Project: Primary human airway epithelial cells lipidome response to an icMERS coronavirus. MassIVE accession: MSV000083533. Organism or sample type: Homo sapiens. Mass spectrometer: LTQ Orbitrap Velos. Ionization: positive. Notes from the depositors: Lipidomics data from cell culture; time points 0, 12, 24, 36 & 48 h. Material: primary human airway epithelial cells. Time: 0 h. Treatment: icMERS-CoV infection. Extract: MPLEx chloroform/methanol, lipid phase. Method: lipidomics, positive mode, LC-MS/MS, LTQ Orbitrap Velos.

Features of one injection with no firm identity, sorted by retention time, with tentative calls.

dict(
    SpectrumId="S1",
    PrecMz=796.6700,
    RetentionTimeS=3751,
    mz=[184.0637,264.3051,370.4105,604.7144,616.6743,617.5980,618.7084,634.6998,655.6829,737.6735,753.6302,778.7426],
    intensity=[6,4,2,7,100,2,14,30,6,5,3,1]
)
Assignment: C47H90NO8+; most likely C47H89NO8 as [M+H]+. No structure assigned. This scan alone may not settle the call. (p = 0.81).
Annotated peaks: m/z 616.6743 C43H86N+

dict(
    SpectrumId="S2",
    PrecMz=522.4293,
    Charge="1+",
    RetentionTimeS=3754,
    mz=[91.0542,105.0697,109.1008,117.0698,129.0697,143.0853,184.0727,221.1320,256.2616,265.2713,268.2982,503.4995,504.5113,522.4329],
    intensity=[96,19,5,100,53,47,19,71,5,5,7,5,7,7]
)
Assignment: Ranked ion formulas (unconfirmed): C35H56NO2+ 0.87. If C35H56NO2+: peaks explained: 268.2982 C18H38N+, 256.2616 C16H34NO+, 221.1320 C17H17+, 143.0853 C11H11+, 129.0697 C10H9+, 117.0698 C9H9+, 109.1008 C8H13+, 105.0697 C8H9+, 91.0542 C7H7+. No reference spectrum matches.

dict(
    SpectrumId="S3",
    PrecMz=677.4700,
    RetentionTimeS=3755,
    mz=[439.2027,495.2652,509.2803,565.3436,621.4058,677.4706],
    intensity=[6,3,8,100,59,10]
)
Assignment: Best ion formula, uncertain: C43H66O4P+. (p = 0.52).
Annotated peaks: m/z 439.2027 C26H32O4P+; m/z 509.2803 C31H42O4P+; m/z 565.3436 C35H50O4P+; m/z 621.4058 C39H58O4P+ loss of C4H8; m/z 677.4706 precursor

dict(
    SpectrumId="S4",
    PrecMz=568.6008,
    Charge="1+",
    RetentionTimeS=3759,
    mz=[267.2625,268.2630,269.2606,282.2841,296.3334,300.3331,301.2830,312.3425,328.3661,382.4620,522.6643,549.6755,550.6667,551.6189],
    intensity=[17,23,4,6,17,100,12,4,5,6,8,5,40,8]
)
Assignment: Best ion formula, uncertain: C37H78NO2+.

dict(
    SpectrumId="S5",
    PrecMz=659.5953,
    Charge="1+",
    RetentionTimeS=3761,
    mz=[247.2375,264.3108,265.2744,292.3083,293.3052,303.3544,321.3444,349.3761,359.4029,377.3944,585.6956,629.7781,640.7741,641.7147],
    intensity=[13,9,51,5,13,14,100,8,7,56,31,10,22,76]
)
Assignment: The ion is C43H79O4+. This scan alone may not settle the call. Some main peaks are unassigned, so the spectrum may be mixed.

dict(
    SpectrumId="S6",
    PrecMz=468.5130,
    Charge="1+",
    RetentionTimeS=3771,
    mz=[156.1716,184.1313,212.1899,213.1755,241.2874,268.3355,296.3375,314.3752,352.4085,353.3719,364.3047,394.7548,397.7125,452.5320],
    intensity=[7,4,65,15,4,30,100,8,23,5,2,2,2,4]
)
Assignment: Best ion formula, uncertain: C31H66NO+. Some main peaks are unassigned, so the spectrum may be mixed.

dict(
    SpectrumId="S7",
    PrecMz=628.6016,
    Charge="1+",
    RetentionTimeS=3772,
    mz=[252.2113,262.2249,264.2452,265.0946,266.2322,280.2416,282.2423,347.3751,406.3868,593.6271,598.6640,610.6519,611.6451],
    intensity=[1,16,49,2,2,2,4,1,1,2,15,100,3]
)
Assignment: The ion is C42H78NO2+. This scan alone may not settle the call. Some main peaks are unassigned, so the spectrum may be mixed.

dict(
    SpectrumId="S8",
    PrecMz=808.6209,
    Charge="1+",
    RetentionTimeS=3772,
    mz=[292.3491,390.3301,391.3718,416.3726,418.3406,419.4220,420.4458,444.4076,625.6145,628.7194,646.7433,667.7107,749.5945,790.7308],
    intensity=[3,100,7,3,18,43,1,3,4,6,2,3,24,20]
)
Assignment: Best ion formula, uncertain: C47H87NO7P+. (p = 0.51).
Annotated peaks: m/z 419.4220 C29H55O+; m/z 625.6145 C40H81O4+

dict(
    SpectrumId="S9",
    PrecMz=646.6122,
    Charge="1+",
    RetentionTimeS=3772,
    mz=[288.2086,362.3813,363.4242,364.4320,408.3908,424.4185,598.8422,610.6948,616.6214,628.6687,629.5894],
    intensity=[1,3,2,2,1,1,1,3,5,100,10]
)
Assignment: The ion is C42H80NO3+. This scan alone may not settle the call. Some main peaks are unassigned, so the spectrum may be mixed.

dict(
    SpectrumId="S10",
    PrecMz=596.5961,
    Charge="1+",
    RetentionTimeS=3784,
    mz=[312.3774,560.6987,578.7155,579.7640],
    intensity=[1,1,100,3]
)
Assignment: The ion is C38H78NO3+. This scan alone may not settle the call. Some main peaks are unassigned, so the spectrum may be mixed.

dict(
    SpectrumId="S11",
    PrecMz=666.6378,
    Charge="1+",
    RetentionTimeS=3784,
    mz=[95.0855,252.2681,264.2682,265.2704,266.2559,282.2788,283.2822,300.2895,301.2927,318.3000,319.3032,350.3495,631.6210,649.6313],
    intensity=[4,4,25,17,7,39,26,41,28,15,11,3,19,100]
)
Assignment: The ion is C42H84NO4+.

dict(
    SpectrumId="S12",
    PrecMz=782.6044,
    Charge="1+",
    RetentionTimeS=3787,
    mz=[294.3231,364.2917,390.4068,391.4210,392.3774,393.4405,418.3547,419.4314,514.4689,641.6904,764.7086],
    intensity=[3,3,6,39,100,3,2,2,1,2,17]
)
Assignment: Best ion formula, uncertain: C45H85NO7P+. This scan alone may not settle the call. Some main peaks are unassigned, so the spectrum may be mixed.

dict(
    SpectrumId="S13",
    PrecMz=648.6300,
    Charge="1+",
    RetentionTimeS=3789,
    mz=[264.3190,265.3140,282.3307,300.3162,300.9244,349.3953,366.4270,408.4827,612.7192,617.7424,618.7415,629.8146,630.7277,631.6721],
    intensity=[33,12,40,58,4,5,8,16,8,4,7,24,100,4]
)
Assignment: The ion is C42H82NO3+. This scan alone may not settle the call. Some main peaks are unassigned, so the spectrum may be mixed.

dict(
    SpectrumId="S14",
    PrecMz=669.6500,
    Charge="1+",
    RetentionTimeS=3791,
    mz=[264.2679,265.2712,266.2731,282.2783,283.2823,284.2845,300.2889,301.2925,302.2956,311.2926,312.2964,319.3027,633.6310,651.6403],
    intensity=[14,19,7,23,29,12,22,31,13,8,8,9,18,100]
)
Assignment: C41H85N2O4+; most likely C41H84N2O4 as [M+H]+. No structure assigned. (p = 0.85).
Possible structures for C41H84N2O4 [M+H]+ (probability): CCCCCCCCCCCCCCC(O)C(O)C(CO)NC(=O)CCCCCCCCCCCCCCCCCCCCCCN (in silico) (9%); CCCCCCCCCCCCCCCCCCCCCCNC(=O)NC(CO)C(O)C(O)CCCCCCCCCCCCCC (in silico) (3%); CCCCCCCCCCCCCCC(O)C(O)C(CO)NC(=O)CCCCCCCCN(CCCCCCC)CCCCCCC (in silico) (3%); other (85%)
Annotated peaks: m/z 264.2679 C18H34N+; m/z 282.2783 C18H36NO+; m/z 300.2889 C18H38NO2+; m/z 311.2926 C20H39O2+; m/z 633.6310 C41H81N2O2+ loss of 2 H2O; m/z 651.6403 C41H83N2O3+ loss of H2O

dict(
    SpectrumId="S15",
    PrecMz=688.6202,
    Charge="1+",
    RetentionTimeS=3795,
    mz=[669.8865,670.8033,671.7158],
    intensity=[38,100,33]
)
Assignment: Best ion formula, uncertain: C42H83NNaO4+. This ion alone may not settle the call.

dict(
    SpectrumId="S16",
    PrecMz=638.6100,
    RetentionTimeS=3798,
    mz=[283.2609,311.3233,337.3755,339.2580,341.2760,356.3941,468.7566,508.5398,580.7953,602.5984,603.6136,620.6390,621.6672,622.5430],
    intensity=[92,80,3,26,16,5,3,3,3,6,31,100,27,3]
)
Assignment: Best ion formula, uncertain: C40H80NO4+. This scan alone may not settle the call. Some main peaks are unassigned, so the spectrum may be mixed.

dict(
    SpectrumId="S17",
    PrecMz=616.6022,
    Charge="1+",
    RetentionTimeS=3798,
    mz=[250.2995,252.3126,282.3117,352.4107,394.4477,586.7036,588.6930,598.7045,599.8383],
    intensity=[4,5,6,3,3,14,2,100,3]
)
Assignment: The ion is C41H78NO2+. This scan alone may not settle the call. Some main peaks are unassigned, so the spectrum may be mixed.

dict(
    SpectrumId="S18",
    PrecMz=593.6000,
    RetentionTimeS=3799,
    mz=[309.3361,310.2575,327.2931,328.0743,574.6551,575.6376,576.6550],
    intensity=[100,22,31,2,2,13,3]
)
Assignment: The ion is C38H77N2O2+. This scan alone may not settle the call.

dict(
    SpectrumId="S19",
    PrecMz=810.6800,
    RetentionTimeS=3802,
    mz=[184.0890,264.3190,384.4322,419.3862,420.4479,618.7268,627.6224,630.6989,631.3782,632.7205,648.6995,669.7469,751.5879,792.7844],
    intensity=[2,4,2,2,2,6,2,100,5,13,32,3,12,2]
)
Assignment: C48H92NO8+; most likely C48H91NO8 as [M+H]+. No structure assigned. Likely class: Sphingolipids. This scan alone may not settle the call. (p = 0.92).
Annotated peaks: m/z 648.6995 C44H90NO+

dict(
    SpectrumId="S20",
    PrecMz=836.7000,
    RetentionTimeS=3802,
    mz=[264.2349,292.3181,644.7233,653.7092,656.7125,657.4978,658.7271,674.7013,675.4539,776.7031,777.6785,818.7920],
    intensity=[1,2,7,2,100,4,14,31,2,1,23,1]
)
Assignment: Best ion formula, uncertain: C50H94NO8+. This scan alone may not settle the call.

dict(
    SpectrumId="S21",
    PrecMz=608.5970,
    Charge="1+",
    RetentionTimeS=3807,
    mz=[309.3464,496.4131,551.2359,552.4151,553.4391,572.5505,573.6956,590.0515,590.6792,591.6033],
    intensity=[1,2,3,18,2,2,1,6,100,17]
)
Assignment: Best ion formula, uncertain: C39H78NO3+.

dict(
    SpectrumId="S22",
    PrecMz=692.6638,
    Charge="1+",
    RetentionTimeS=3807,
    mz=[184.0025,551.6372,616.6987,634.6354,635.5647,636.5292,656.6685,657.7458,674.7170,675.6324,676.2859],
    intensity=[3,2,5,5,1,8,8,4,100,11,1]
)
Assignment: Reads as inorganic or metal-containing ion. (p = 0.80)

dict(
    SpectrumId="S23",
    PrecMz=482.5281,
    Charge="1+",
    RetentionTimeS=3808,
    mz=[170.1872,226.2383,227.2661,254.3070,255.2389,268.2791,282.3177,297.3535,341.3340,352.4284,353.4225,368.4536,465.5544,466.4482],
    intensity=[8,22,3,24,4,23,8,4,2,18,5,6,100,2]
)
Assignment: The ion is C32H68NO+. This scan alone may not settle the call. Some main peaks are unassigned, so the spectrum may be mixed.

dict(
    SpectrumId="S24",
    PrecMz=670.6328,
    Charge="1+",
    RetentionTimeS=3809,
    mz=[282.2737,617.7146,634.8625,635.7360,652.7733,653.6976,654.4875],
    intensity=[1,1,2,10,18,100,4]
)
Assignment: Best ion formula, uncertain: C41H84NO5+. This scan alone may not settle the call. Some main peaks are unassigned, so the spectrum may be mixed.

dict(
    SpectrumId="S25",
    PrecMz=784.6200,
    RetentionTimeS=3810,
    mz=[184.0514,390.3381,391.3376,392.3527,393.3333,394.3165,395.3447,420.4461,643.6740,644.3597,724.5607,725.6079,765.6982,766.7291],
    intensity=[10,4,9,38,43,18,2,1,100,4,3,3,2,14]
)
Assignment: Best ion formula, uncertain: C45H87NO7P+. Some main peaks are unassigned, so the spectrum may be mixed.

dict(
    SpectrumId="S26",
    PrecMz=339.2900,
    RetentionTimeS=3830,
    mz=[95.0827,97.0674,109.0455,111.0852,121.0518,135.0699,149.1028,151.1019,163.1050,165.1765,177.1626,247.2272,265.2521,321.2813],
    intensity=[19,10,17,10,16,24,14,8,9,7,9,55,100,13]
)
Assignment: C21H39O3+; most likely C21H38O3 as [M+H]+. No structure assigned. (p = 0.86).
Possible structures for C21H38O3 [M+H]+ (probability): Glycidyl oleate, CCCCCCCCC=CCCCCCCCC(=O)OCC1CO1 (47%); 1-[[(2R)-oxiran-2-yl]methoxy]octadec-4-en-6-one, CCCCCCCCCCCCC(=O)C=CCCCOCC1CO1 (6%); other (47%)
Annotated peaks: m/z 177.1626 C13H21+; m/z 247.2272 C14H31O3+ loss of C7H8; m/z 265.2521 C18H33O+ loss of C3H6O2

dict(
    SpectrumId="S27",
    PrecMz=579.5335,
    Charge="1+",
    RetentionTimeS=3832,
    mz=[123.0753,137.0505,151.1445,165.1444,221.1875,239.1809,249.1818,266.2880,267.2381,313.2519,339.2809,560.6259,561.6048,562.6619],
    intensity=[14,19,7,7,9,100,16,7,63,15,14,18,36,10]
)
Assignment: The ion is C37H71O4+. This scan alone may not settle the call.

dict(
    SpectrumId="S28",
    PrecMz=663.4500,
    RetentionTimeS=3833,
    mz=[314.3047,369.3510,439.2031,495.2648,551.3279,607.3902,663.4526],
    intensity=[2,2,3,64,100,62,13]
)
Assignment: Likely Tris(2,4-di-tert-butylphenyl)phosphate, CC(C)(C)c1ccc(OP(=O)(Oc2ccc(C(C)(C)C)cc2C(C)(C)C)Oc2ccc(C(C)(C)C)cc2C(C)(C)C)c(C(C)(C)C)c1 (C42H63O4P, [M+H]+). Likely class: Organic phosphoric acids and derivatives. (p = 0.80).
Possible structures for C42H63O4P [M+H]+ (probability): Tris(2,4-di-tert-butylphenyl)phosphate, CC(C)(C)c1ccc(OP(=O)(Oc2ccc(C(C)(C)C)cc2C(C)(C)C)Oc2ccc(C(C)(C)C)cc2C(C)(C)C)c(C(C)(C)C)c1 (80%); tris(3,5-ditert-butylphenyl) phosphate, CC(C)(C)c1cc(OP(=O)(Oc2cc(C(C)(C)C)cc(C(C)(C)C)c2)Oc2cc(C(C)(C)C)cc(C(C)(C)C)c2)cc(C(C)(C)C)c1 (4%); other (16%)
Annotated peaks: m/z 495.2648 C30H40O4P+; m/z 551.3279 C34H48O4P+; m/z 607.3902 C38H56O4P+ loss of C4H8; m/z 663.4526 precursor

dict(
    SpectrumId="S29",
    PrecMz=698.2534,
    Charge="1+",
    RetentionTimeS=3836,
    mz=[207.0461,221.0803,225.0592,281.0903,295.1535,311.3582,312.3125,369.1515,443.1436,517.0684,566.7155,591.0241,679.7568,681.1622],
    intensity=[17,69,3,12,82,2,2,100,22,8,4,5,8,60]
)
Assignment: Reads as siloxane background ion. This scan alone may not settle the call. (p = 0.93)
